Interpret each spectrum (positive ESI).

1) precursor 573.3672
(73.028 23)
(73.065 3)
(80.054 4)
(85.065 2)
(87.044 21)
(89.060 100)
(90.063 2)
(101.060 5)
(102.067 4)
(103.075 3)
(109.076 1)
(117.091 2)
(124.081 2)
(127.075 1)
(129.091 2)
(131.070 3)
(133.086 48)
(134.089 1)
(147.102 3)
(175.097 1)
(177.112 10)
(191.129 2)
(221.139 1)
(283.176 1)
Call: Candidate ion formulas, none certain: C27H57O10S+ 0.83. The first would be C27H56O10S as [M+H]+. Under C27H57O10S+: fragment formulas: 177.112 C8H17O4+, 101.060 C5H9O2+, 89.060 C4H9O2+, 87.044 C4H7O2+, 73.028 C3H5O2+. RT = 6.8 min

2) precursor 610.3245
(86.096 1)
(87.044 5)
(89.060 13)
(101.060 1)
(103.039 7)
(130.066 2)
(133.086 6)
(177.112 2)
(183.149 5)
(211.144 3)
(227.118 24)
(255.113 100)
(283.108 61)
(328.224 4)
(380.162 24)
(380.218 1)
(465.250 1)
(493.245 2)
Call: Ion formula probably C32H44N5O7+. RT = 6.9 min.
Peak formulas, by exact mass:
- m/z 380.162 C21H22N3O4+
- m/z 283.108 C16H15N2O3+
- m/z 255.113 C15H15N2O2+
- m/z 227.118 C14H15N2O+
- m/z 183.149 C10H19N2O+
- m/z 103.039 C4H7O3+
- m/z 87.044 C4H7O2+

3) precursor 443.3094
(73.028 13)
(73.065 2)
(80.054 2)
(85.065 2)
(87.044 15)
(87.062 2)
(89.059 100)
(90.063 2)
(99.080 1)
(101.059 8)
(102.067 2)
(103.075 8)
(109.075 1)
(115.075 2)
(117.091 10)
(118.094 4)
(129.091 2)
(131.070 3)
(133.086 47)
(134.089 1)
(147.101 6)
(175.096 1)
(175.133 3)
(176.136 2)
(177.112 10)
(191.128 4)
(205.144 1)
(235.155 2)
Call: Small ions: 147.101 C7H15O3+, 89.059 C4H9O2+, 87.044 C4H7O2+, 73.028 C3H5O2+. Often a marker: 89.059 (polyethylene glycol unit); isomers are possible. RT = 7.0 min

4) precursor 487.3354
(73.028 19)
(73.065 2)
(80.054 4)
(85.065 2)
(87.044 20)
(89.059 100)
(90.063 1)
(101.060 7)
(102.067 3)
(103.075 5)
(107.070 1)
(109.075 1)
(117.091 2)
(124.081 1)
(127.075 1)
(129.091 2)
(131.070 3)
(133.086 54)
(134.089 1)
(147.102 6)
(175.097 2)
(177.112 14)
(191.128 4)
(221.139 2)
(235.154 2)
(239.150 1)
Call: Small ions: 147.102 C7H15O3+, 89.059 C4H9O2+, 87.044 C4H7O2+, 73.028 C3H5O2+. Often a marker: 89.059 (polyethylene glycol unit); isomers are possible. RT = 7.1 min

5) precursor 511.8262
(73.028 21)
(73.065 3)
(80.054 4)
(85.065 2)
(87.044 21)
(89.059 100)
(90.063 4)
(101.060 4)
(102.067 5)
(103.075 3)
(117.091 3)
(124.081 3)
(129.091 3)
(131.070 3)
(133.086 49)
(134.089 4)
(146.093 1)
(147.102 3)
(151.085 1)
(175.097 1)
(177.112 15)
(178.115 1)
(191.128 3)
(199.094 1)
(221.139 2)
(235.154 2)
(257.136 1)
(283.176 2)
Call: Small ions: 89.059 C4H9O2+, 87.044 C4H7O2+, 73.028 C3H5O2+. Often a marker: 89.059 (polyethylene glycol unit); isomers are possible. RT = 7.1 min

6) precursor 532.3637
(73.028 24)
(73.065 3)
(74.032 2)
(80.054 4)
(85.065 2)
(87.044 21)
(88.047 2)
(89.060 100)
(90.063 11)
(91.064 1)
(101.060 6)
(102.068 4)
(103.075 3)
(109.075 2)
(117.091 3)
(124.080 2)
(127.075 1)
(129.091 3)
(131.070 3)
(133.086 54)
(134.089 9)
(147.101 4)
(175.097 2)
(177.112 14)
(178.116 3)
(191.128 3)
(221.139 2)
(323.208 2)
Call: Small ions: 101.060 C5H9O2+, 89.060 C4H9O2+, 87.044 C4H7O2+, 73.028 C3H5O2+. Often a marker: 89.060 (polyethylene glycol unit); isomers are possible. RT = 7.1 min

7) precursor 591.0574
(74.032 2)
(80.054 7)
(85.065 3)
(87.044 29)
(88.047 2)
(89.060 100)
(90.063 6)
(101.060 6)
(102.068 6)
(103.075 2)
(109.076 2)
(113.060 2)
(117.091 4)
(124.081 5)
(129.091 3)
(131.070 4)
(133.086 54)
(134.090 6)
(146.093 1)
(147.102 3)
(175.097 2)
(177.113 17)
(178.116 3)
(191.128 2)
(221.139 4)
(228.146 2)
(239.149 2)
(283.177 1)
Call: Small ions: 101.060 C5H9O2+, 89.060 C4H9O2+, 87.044 C4H7O2+. Often a marker: 89.060 (polyethylene glycol unit); isomers are possible. RT = 7.2 min

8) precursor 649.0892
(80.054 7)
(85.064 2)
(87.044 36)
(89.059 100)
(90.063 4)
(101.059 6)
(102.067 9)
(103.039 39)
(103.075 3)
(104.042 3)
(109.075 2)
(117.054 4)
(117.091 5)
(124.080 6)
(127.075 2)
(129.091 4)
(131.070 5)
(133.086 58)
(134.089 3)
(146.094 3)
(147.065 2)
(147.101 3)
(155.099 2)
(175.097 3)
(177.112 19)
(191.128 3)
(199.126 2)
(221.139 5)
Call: Candidate ion formulas, none certain: C24H25O21+ 0.82. The first would be C24H24O21 as [M+H]+. Under C24H25O21+: peaks explained: 177.112 C8H17O4+, 131.070 C6H11O3+, 129.091 C7H13O2+, 117.091 C6H13O2+, 117.054 C5H9O3+, 103.039 C4H7O3+, 101.059 C5H9O2+, 89.059 C4H9O2+, 87.044 C4H7O2+. RT = 7.3 min

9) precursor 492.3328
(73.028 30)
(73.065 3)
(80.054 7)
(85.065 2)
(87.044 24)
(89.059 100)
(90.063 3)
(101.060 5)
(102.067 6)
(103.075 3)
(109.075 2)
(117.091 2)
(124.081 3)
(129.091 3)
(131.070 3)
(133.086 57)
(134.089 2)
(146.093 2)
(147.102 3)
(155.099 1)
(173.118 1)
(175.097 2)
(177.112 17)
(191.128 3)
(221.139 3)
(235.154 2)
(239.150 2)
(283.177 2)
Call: Ion formula probably C28H46NO6+. Another ion of the same compound would help confirm this. RT = 7.3 min.
Peak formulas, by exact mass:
- m/z 101.060 C5H9O2+
- m/z 87.044 C4H7O2+
- m/z 73.028 C3H5O2+

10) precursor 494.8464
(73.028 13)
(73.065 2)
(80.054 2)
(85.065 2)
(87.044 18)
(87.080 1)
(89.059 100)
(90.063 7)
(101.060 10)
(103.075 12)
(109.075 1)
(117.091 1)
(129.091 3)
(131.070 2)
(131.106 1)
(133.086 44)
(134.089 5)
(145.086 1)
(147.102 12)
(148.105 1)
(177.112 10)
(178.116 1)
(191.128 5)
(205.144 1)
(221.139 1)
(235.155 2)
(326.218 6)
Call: Small ions: 147.102 C7H15O3+, 89.059 C4H9O2+, 87.044 C4H7O2+, 73.028 C3H5O2+. Often a marker: 89.059 (polyethylene glycol unit); isomers are possible. RT = 7.4 min

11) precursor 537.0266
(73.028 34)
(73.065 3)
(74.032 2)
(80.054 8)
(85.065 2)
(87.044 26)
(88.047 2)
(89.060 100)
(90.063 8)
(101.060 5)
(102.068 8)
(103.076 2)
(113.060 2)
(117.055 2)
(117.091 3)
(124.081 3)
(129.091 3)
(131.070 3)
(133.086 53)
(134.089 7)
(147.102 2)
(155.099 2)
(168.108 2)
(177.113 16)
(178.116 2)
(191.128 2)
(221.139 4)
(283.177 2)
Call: Small ions: 101.060 C5H9O2+, 89.060 C4H9O2+, 87.044 C4H7O2+, 73.028 C3H5O2+. Often a marker: 89.060 (polyethylene glycol unit); isomers are possible. Candidate ion formulas, none certain: C11H23O20P2+ 0.13. RT = 7.4 min

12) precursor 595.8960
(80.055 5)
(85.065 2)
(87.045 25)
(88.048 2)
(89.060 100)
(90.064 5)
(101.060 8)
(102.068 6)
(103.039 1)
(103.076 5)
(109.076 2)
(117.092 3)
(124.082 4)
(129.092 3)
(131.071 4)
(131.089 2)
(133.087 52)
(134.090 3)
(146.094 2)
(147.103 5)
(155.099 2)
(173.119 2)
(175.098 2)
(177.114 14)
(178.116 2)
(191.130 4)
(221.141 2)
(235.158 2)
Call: Small ions: 103.076 C5H11O2+, 101.060 C5H9O2+, 89.060 C4H9O2+, 87.045 C4H7O2+. Often a marker: 89.060 (polyethylene glycol unit); isomers are possible. RT = 7.4 min

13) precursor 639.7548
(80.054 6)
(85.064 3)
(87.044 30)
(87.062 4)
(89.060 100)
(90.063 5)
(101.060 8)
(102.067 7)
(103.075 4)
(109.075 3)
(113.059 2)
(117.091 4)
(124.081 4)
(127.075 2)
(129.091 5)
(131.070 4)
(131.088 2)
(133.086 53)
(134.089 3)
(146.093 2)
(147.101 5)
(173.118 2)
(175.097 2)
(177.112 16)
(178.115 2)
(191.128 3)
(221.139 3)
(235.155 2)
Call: Small ions: 89.060 C4H9O2+, 87.044 C4H7O2+. Often a marker: 89.060 (polyethylene glycol unit); isomers are possible. RT = 7.5 min

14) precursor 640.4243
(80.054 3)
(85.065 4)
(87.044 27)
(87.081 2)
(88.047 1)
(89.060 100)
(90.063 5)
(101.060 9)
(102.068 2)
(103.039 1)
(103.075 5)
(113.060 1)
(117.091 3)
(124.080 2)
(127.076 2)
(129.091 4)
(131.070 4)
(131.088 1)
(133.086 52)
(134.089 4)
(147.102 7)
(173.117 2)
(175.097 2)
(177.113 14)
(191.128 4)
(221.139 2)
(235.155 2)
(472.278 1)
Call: Small ions: 147.102 C7H15O3+, 101.060 C5H9O2+, 89.060 C4H9O2+, 87.044 C4H7O2+. Often a marker: 89.060 (polyethylene glycol unit); isomers are possible. RT = 7.5 min

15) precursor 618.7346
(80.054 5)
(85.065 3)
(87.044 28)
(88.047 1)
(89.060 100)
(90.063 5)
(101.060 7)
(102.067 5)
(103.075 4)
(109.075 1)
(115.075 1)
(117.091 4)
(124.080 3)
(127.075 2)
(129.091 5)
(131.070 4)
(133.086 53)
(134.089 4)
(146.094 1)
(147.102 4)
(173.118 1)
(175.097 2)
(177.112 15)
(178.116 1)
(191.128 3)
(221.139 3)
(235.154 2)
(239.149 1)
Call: Small ions: 101.060 C5H9O2+, 89.060 C4H9O2+, 87.044 C4H7O2+. Often a marker: 89.060 (polyethylene glycol unit); isomers are possible. RT = 7.5 min

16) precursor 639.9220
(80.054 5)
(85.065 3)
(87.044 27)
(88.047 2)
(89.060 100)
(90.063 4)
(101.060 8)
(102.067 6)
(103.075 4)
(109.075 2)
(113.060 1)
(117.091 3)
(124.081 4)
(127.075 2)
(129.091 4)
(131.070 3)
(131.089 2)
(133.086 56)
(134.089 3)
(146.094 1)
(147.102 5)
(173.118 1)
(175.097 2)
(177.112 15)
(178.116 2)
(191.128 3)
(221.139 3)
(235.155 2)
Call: Small ions: 147.102 C7H15O3+, 101.060 C5H9O2+, 89.060 C4H9O2+, 87.044 C4H7O2+. Often a marker: 89.060 (polyethylene glycol unit); isomers are possible. RT = 7.5 min

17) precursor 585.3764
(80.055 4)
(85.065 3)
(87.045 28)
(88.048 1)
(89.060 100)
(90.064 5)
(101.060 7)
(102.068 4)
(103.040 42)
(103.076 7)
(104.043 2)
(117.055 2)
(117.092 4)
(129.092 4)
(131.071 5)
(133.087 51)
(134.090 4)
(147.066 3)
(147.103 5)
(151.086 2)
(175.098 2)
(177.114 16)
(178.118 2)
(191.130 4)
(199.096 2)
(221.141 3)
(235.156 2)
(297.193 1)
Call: Small ions: 103.076 C5H11O2+, 103.040 C4H7O3+, 101.060 C5H9O2+, 89.060 C4H9O2+, 87.045 C4H7O2+. Often a marker: 89.060 (polyethylene glycol unit); isomers are possible. RT = 7.5 min

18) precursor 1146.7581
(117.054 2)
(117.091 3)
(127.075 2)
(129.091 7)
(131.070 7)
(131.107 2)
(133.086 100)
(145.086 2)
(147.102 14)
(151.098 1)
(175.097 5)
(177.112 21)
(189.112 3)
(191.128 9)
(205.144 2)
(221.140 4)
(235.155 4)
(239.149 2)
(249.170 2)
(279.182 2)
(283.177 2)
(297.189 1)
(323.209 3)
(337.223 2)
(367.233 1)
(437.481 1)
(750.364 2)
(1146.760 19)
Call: Small ions: 147.102 C7H15O3+, 131.070 C6H11O3+, 129.091 C7H13O2+. RT = 7.5 min

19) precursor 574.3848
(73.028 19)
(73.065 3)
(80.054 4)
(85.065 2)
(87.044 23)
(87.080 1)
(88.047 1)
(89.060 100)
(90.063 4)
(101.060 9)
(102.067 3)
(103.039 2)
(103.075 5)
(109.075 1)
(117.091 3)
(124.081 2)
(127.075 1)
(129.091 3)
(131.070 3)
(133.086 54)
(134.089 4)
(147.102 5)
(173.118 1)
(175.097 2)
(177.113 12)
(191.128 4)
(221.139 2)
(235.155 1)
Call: Small ions: 147.102 C7H15O3+, 101.060 C5H9O2+, 89.060 C4H9O2+, 87.044 C4H7O2+, 73.028 C3H5O2+. Often a marker: 89.060 (polyethylene glycol unit); isomers are possible. Candidate ion formulas, none certain: C28H58NNaO7P+ 0.39. RT = 7.5 min

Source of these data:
Species: Escherichia coli
Acquired on: Orbitrap ID-X
Sample metadata: extract: XAD resin; method: Orbitrap ID-X LC-MS/MS
Title: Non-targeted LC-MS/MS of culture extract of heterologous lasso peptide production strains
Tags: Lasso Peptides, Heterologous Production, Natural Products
